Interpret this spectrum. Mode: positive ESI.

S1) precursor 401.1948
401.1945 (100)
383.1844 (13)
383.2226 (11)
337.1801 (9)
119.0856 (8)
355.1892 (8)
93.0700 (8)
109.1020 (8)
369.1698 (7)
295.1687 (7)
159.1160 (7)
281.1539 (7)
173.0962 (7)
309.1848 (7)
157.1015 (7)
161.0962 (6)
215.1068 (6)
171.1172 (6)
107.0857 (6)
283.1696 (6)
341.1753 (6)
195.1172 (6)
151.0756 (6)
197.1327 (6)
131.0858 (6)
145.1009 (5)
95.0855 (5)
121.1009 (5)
Best ion formula, uncertain: C23H29O6+. This scan alone may not settle the call. RT 8.5 min.
Assigned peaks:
- 93.0700: C7H9+
- 95.0855: C7H11+
- 107.0857: C8H11+
- 109.1020: C8H13+
- 119.0856: C9H11+
- 121.1009: C9H13+
- 131.0858: C10H11+
- 145.1009: C11H13+
- 151.0756: C9H11O2+
- 157.1015: C12H13+
- 159.1160: C12H15+
- 161.0962: C11H13O+
- 171.1172: C13H15+
- 173.0962: C12H13O+
- 195.1172: C15H15+
- 197.1327: C15H17+
- 215.1068: C14H15O2+
- 281.1539: C19H21O2+
- 283.1696: C19H23O2+
- 295.1687: C20H23O2+
- 309.1848: C21H25O2+
- 337.1801: C22H25O3+
- 341.1753: C21H25O4+
- 369.1698: C22H25O5+
- 383.1844: C23H27O5+
- 401.1945: C23H29O6+ (precursor)
Ranked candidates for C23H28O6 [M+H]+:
- CC12CCC(=O)C=C1CC(C(=O)O)C1C3CCC4(CCC(=O)O4)C3(C)CC3OC312 (0.32)
- CC12CC3OC34C(C3CC5(CC(=O)CCC54C)OC3=O)C1CCC21CCC(=O)O1 (0.13)
- CC12CCC(=O)C=C1CC(C(=O)O)C1C2C(=O)CC2(C)C1CCC21CCC(=O)O1 (0.04)
- CC12CCC(=O)C=C1C(O)C1C(=O)OC23CCC2(C)C(CCC24CCC(=O)O4)C13 (0.03)
- COC(=O)C1CC2=CC(=O)CCC2C23OC2CC2(C)C(CCC24CCC(=O)O4)C13 (0.03)
- something else (0.45)

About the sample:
Source given for the study: environmental samples
Acquired on: Q Exactive
Extract: solid phase extraction (PPL), methanol
Material: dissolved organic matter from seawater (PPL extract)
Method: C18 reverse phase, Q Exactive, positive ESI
Title: Lab ETNP 2017 and 2018
Repository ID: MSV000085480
